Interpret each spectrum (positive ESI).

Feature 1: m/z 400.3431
abundant (>40%): 85.028 [C4H5O2+] 400.343 | low abundance (<10%): 85.099 86.032 87.035 95.086 99.081 105.033 127.053 144.100 145.099 155.043 165.097 199.015 201.947 206.820 207.116 217.196 221.976 228.085 239.237 295.078 341.270 [C20H37O4+ (loss of C3H9N)] 342.272 398.339
Ion formula C23H46NO4+; adduct and structure open. Likely class: Fatty Acyls. A better scan would help confirm this. Observed at 5.4 min.

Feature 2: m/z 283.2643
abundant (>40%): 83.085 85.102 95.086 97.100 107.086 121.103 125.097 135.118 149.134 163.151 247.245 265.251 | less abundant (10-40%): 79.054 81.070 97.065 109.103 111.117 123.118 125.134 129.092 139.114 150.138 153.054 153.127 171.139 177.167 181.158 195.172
Ion formula C18H35O2+; adduct and structure open. A better scan would help confirm this. Observed at 5.9 min.

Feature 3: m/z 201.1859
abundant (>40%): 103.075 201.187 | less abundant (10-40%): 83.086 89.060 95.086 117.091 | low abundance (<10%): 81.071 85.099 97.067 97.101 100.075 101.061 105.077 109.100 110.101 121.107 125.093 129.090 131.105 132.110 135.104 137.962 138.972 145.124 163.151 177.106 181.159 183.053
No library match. Formula candidates: C12H25O2+ (score 0.75, explains 62%). Top candidate: [M+H]+ of C12H24O2. Assuming C12H25O2+: fragments: 145.124 C8H17O2+, 117.091 C6H13O2+, 103.075 C5H11O2+, 101.061 C5H9O2+, 97.101 C7H13+, 95.086 C7H11+, 83.086 C6H11+, 81.071 C6H9+. Mass differences fit C4H8 to 145.124. Observed at 5.7 min.

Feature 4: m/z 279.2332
abundant (>40%): 81.070 [C6H9+] 95.085 [C7H11+] 279.234 [C18H31O2+ precursor] | less abundant (10-40%): 79.055 [C6H7+] 107.084 109.103 123.116 135.117 [C10H15+] 137.132 [C10H17+] 138.136 151.150 223.171 [C14H23O2+ (loss of C4H8)] 261.225 | low abundance (<10%): 83.086 [C6H11+] 93.070 [C7H9+] 96.090 97.098 105.072 121.102 [C9H13+] 123.080 124.120 131.085 [C10H11+] 149.135 159.120 177.131 177.167 195.139 [C12H19O2+ (loss of C6H12)] 209.157
Probably FA 18:3, C18H30O2, as [M+H]+. Observed at 5.3 min.

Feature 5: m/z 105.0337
abundant (>40%): 105.034 [C7H5O+ precursor] | less abundant (10-40%): 77.038 [C6H5+ (loss of CO)] 95.049 | low abundance (<10%): 78.039 81.031
Likely formula C7H4O ([M+H]+, ion C7H5O+). A better scan would help confirm this. Observed at 5.5 min.
Possible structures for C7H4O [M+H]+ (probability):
- bicyclo[3.1.0]hexa-1,3,5-triene-2-carbaldehyde, O=Cc1ccc2cc1-2 12%
- bicyclo[2.2.1]hepta-1(6),3,5-trien-2-one, O=C1C=C2C=C=C1C2 6%
- hept-1-en-3,5-diyn-1-one, CC#CC#CC=C=O 4%
- something else 78%

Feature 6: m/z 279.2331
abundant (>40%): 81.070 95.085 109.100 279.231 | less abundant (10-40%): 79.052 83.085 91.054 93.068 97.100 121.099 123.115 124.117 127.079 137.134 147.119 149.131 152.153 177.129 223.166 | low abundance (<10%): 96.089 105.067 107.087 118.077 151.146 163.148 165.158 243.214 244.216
Ion formula C18H31O2+; adduct and structure open. A better scan would help confirm this. Observed at 5.3 min.

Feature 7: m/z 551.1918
abundant (>40%): 149.060 [C9H9O2+] | less abundant (10-40%): 105.034 [C7H5O+] 193.085 | low abundance (<10%): 89.059 106.035 133.973 150.063 163.078 194.090 365.132 385.135 548.386
Ion formula probably C30H31O10+. A better scan would help confirm this. Observed at 5.4 min.

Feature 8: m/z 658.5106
abundant (>40%): 89.060 [C4H9O2+] 133.087 [C6H13O3+] 177.113 [C8H17O4+] 641.486 [C33H69O11+ (loss of NH3)] 658.512 [C33H72NO11+ precursor] | less abundant (10-40%): 85.102 [C6H13+] 99.117 [C7H15+] 113.134 [C8H17+] 221.138 [C10H21O5+] 265.167 [C12H25O6+] 271.266 315.290 [C19H39O3+] 459.281 [C20H43O11+] 642.486 | low abundance (<10%): 87.044 [C4H7O2+] 90.064 111.118 [C8H15+] 117.093 125.133 [C9H17+] 127.147 131.072 134.089 183.213 227.238 [C15H31O+] 309.193 [C14H29O7+] 353.225 460.283 597.459 [C31H65O10+ (loss of C2H7NO)]
[M+NH4]+ of C33H68O11; a weak lead is C13-Alcohol-10-ethoxylate, CCCCCCCCCCCCCOCCOCCOCCOCCOCCOCCOCCOCCOCCOCCO or something close to it. Likely class: Organooxygen compounds. Observed at 6.0 min.
Possible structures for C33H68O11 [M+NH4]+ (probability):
- C13-Alcohol-10-ethoxylate, CCCCCCCCCCCCCOCCOCCOCCOCCOCCOCCOCCOCCOCCOCCO 40%
- CC(C)CCCCCCCCCCOCCOCCOCCOCCOCCOCCOCCOCCOCCOCCO 7%
- something else 53%

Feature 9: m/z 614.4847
abundant (>40%): 89.060 [C4H9O2+] 133.087 [C6H13O3+] 177.113 [C8H17O4+] 597.458 [C31H65O10+ (loss of NH3)] 614.484 [C31H68NO10+ precursor] | less abundant (10-40%): 85.100 99.117 [C7H15+] 113.133 [C8H17+] 117.090 221.139 [C10H21O5+] 265.167 [C12H25O6+] 271.266 309.189 315.293 [C22H37N+•] 415.255 [C18H39O10+] 553.436 [C29H61O9+ (loss of C2H7NO)] 598.462 | low abundance (<10%): 97.101 [C7H13+] 111.117 [C8H15+] 125.131 127.151 128.151 131.073 134.091 175.098 [C8H15O4+] 183.212 219.120 327.179
[M+NH4]+ of C31H64O10; a weak lead is CCCCCCCCCCCCCOCCOCCOCCOCCOCCOCCOCCOCCOCCO or something close to it. Likely class: Organooxygen compounds. Observed at 5.9 min.
Possible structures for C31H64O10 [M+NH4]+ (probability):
- CCCCCCCCCCCCCOCCOCCOCCOCCOCCOCCOCCOCCOCCO 37%
- CC(C)CCCCCCCCCCOCCOCCOCCOCCOCCOCCOCCOCCOCCO 6%
- CCCCCCCCCCC(C)COCCOCCOCCOCCOCCOCCOCCOCCOCCO 4%
- something else 53%

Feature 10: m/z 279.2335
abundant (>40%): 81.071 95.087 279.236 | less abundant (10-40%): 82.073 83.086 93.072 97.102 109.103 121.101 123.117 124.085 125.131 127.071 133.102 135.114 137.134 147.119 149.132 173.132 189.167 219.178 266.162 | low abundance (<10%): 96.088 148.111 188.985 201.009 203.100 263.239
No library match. Formula: undetermined. By mass alone: 133.102 C10H13+, 123.117 C9H15+, 97.102 C7H13+, 83.086 C6H11+, 81.071 C6H9+. Observed at 5.4 min.

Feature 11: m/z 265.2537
abundant (>40%): 247.241 265.255 [C18H33O+ precursor] | less abundant (10-40%): 81.069 [C6H9+] 83.085 [C6H11+] 95.085 [C7H11+] 97.102 [C7H13+] 121.103 [C9H13+] 125.097 [C8H13O+] 135.117 [C10H15+] 149.134 [C11H17+] 177.166 248.251 | low abundance (<10%): 93.071 [C7H9+] 96.087 97.067 98.105 99.080 [C6H11O+] 107.089 109.101 [C8H13+] 111.082 [C7H11O+] 111.118 [C8H15+] 125.134 [C9H17+] 127.108 137.132 151.151 163.149 [C12H19+] 165.164 [C12H21+] 249.151
Ion formula C18H33O+; adduct and structure open. Likely class: Fatty Acyls. Possibly formed in the source. Observed at 5.9 min.

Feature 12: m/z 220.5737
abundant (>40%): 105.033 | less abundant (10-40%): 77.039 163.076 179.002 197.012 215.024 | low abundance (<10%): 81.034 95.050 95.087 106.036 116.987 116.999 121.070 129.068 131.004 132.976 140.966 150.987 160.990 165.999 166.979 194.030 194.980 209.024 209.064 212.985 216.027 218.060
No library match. Formula: undetermined. Observed at 5.5 min.

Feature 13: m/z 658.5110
abundant (>40%): 89.060 [C4H9O2+] 133.086 [C6H13O3+] 641.486 [C33H69O11+ (loss of NH3)] 658.511 [C33H72NO11+ precursor] | less abundant (10-40%): 85.101 [C6H13+] 99.117 [C7H15+] 113.135 177.113 [C8H17O4+] 221.139 [C10H21O5+] 315.291 [C19H39O3+] 459.284 [C20H43O11+] 642.495 | low abundance (<10%): 83.084 87.044 [C4H7O2+] 90.063 97.101 [C7H13+] 117.093 125.133 [C9H17+] 127.149 [C9H19+] 131.068 134.090 227.238 [C15H31O+] 265.166 [C12H25O6+] 271.265 [C17H35O2+] 415.259 460.287 597.451 656.477
[M+NH4]+ of C33H68O11; a weak lead is C13-Alcohol-10-ethoxylate, CCCCCCCCCCCCCOCCOCCOCCOCCOCCOCCOCCOCCOCCOCCO or something close to it. Likely class: Organooxygen compounds. Observed at 5.9 min.
Possible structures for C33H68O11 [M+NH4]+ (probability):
- C13-Alcohol-10-ethoxylate, CCCCCCCCCCCCCOCCOCCOCCOCCOCCOCCOCCOCCOCCOCCO 40%
- CC(C)CCCCCCCCCCOCCOCCOCCOCCOCCOCCOCCOCCOCCOCCO 7%
- something else 53%

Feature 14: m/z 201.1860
abundant (>40%): 201.186 [C12H25O2+ precursor] | less abundant (10-40%): 81.070 [C6H9+] 89.060 95.085 103.076 [C5H11O2+ (loss of C7H14)] 117.092 [C6H13O2+ (loss of C6H12)] 163.149 | low abundance (<10%): 79.056 83.049 [C5H7O+] 83.085 [C6H11+] 85.102 [C6H13+] 86.101 87.044 [C4H7O2+] 96.090 97.102 [C7H13+] 97.990 101.060 [C5H9O2+] 109.102 [C8H13+ (loss of C4H12O2)] 111.122 131.099 139.114 140.986 143.111 159.971 176.989 177.956 183.175 [C12H23O+ (loss of H2O)] 197.013
Likely Dodecanoic acid, CCCCCCCCCCCC(=O)O or a close isomer (C12H24O2, [M+H]+). Observed at 5.7 min.
Possible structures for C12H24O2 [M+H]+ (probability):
- Dodecanoic acid, CCCCCCCCCCCC(=O)O 48%
- something else 52%

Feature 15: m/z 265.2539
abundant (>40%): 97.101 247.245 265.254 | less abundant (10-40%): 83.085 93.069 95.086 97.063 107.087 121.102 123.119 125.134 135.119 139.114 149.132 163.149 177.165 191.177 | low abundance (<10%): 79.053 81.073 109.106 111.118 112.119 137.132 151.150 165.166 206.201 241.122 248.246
Ion formula C18H33O+; adduct and structure open. A better scan would help confirm this. Observed at 5.9 min.

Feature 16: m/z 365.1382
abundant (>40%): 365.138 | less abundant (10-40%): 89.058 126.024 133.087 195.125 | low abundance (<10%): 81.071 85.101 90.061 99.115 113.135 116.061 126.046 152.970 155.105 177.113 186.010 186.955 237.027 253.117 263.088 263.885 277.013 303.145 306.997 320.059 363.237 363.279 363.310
Ion formula probably C20H22NaO5+. Another ion of the same compound would help confirm this. Observed at 5.8 min.

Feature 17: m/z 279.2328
abundant (>40%): 81.070 [C6H9+] 95.085 [C7H11+] 109.102 [C8H13+] 279.235 [C18H31O2+ precursor] | less abundant (10-40%): 79.054 [C6H7+] 83.085 [C6H11+] 91.053 107.084 113.096 [C7H13O+] 123.117 [C9H15+] 133.103 [C10H13+] 135.118 [C10H15+] 137.098 137.132 [C10H17+] 149.131 163.149 [C12H19+] 173.135 195.134 243.213 | low abundance (<10%): 85.066 [C5H9O+] 96.090 124.121 167.110 182.131 191.186 199.030 210.167 249.119
Probably FA 18:3, C18H30O2, as [M+H]+. Observed at 5.2 min.

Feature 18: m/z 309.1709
abundant (>40%): 105.035 [C7H5O+] 129.092 [C7H13O2+] 163.076 [C10H11O2+] | less abundant (10-40%): 130.092 143.110 149.060 [C9H9O2+] 164.078 267.176 276.701 290.215 291.198 | low abundance (<10%): 81.072 99.079 107.085 [C8H11+] 111.118 127.114 128.966 145.101 [C11H13+] 156.014 163.148 [C12H19+] 173.092 178.162 188.021 208.080 235.100 266.147 286.157 307.241
Likely formula C17H24O5 ([M+H]+, ion C17H25O5+). Observed at 5.2 min.
Possible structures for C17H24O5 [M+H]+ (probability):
- CCCC(=O)OC(C)COCC(C)OC(=O)c1ccccc1 (in silico) 11%
- something else 89%

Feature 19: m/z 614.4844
abundant (>40%): 89.059 [C4H9O2+] 133.086 [C6H13O3+] 177.113 [C8H17O4+] 597.459 [C31H65O10+ (loss of NH3)] 614.487 [C31H68NO10+ precursor] | less abundant (10-40%): 85.101 [C6H13+] 99.116 113.132 221.140 271.266 315.290 [C19H39O3+] 415.254 [C18H39O10+] 598.461 | low abundance (<10%): 87.044 [C4H7O2+] 90.061 117.091 [C6H13O2+] 127.148 [C9H19+] 131.068 178.119 183.214 265.168 283.178 309.190 327.182 [C17H27O6+] 371.233 416.258 553.434 [C29H61O9+ (loss of C2H7NO)] 599.460
[M+NH4]+ of C31H64O10; a weak lead is CCCCCCCCCCCCCOCCOCCOCCOCCOCCOCCOCCOCCOCCO or something close to it. Observed at 6.0 min.
Possible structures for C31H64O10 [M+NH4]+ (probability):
- CCCCCCCCCCCCCOCCOCCOCCOCCOCCOCCOCCOCCOCCO 37%
- CC(C)CCCCCCCCCCOCCOCCOCCOCCOCCOCCOCCOCCOCCO 6%
- CCCCCCCCCCC(C)COCCOCCOCCOCCOCCOCCOCCOCCOCCO 4%
- something else 53%

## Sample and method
Sample origin: Homo sapiens
MS platform: maXis
Preparation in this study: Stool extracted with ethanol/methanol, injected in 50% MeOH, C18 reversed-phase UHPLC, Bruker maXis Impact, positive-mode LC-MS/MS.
Clinical group: rotavirus vaccine non-responder
Extract: ethanol extraction
Recent antibiotic use: <1 month
Material: stool
Study: CMI - UVA Fecal Metabolomics 10.11.2018
